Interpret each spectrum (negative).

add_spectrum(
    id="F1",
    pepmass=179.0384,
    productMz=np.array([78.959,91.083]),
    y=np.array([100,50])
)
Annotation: Reads as inorganic or metal-containing ion. This scan alone may not settle the call. (p = 0.78). Retention time: 13.1 min. CE 77.

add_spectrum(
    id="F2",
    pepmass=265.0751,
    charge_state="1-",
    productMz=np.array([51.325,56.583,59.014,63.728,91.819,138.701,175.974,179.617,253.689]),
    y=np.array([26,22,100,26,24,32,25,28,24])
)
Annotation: Best ion formula, uncertain: C10H17O6S-. This scan alone may not settle the call. Some main peaks are unassigned, so the spectrum may be mixed. Retention time: 13.1 min. CE 77.

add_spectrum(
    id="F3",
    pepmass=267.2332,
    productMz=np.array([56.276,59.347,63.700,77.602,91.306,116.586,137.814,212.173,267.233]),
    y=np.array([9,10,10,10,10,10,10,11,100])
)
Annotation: Best ion formula, uncertain: C17H31O2-. This scan alone may not settle the call. Retention time: 13.1 min. CE 77.

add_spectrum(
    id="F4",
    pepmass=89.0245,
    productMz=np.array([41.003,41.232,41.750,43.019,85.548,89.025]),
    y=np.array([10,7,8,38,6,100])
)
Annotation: Ion formula C3H5O3-; adduct and structure open. (p = 1.00). Retention time: 13.1 min. CE 77.
Peaks:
  41.003 C2HO- loss of CH4O2
  43.019 C2H3O- loss of CH2O2
  89.025 C3H5O3- (precursor)

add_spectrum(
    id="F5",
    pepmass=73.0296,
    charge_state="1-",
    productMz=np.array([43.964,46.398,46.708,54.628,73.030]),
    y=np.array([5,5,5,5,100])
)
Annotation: Ion formula C3H5O2-; adduct and structure open. This scan alone may not settle the call. Retention time: 13.1 min. CE 77.

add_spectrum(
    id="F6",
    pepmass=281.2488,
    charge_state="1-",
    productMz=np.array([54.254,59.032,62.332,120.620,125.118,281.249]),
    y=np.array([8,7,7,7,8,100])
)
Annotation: Ion formula C18H33O2-; adduct and structure open. This scan alone may not settle the call. Retention time: 13.2 min. CE 77.

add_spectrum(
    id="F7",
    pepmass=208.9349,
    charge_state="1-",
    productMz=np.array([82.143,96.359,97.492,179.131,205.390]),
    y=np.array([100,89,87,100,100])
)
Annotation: Best ion formula, uncertain: C2H6ClO5S2-. This ion alone may not settle the call. Some main peaks are unassigned, so the spectrum may be mixed. Retention time: 13.2 min. CE 77.

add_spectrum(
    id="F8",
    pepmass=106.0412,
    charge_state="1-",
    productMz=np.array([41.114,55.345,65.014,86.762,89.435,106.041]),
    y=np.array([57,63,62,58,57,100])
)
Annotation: Ion formula C5H4N3-; adduct and structure open. This scan alone may not settle the call. Some main peaks are unassigned, so the spectrum may be mixed. Retention time: 13.2 min. CE 77.

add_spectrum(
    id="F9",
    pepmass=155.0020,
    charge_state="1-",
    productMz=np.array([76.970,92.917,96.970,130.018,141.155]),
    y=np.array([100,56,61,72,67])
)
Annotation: Best ion formula, uncertain: C3H7O5S-. Retention time: 13.2 min. CE 77.

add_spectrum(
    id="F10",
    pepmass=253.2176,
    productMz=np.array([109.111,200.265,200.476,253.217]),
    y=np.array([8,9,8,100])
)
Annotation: Ion formula C16H29O2-; adduct and structure open. This scan alone may not settle the call. Retention time: 13.2 min. CE 77.

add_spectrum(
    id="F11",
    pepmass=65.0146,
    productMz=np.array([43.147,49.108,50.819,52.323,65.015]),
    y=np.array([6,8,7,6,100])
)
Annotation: Best ion formula, uncertain: C3HN2-. This scan alone may not settle the call. Retention time: 13.2 min. CE 77.

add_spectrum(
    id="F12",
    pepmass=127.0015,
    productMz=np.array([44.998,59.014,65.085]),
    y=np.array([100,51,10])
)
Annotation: Probably not a sample metabolite as such: salt cluster ion, C3H4O4Na-. (p = 0.97). Retention time: 13.2 min. CE 77.

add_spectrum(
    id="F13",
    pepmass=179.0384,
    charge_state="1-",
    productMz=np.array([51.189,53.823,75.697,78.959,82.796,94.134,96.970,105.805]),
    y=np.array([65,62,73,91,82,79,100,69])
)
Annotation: Best ion formula, uncertain: C6H11O4S-. This scan alone may not settle the call. Some main peaks are unassigned, so the spectrum may be mixed. Retention time: 13.2 min. CE 77.

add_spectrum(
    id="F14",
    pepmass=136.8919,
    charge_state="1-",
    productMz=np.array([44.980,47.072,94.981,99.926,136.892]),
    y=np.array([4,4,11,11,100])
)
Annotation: Reads as inorganic or metal-containing ion. (p = 0.65) The spectrum may be mixed. Retention time: 13.2 min. CE 77.

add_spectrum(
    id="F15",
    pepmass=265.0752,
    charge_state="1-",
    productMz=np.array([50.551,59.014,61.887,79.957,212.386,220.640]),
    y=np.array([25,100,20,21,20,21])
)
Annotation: C10H17O6S-; most likely C10H18O6S as [M-H]-. No structure assigned. (p = 0.72). Retention time: 13.2 min. CE 77.
Peaks:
  59.014 C2H3O2-

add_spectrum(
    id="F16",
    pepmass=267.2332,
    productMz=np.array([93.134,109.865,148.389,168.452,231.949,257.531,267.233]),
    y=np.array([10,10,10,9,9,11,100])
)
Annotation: Best ion formula, uncertain: C17H31O2-. This scan alone may not settle the call. Retention time: 13.2 min. CE 77.

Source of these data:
Species: Escherichia coli
Mass spectrometer: Thermo Orbitrap Exploris 240
Sample metadata: strain: clinical isolate; material: bacterial cell pellet; time: 4 h; dose: 4x MIC
Dataset: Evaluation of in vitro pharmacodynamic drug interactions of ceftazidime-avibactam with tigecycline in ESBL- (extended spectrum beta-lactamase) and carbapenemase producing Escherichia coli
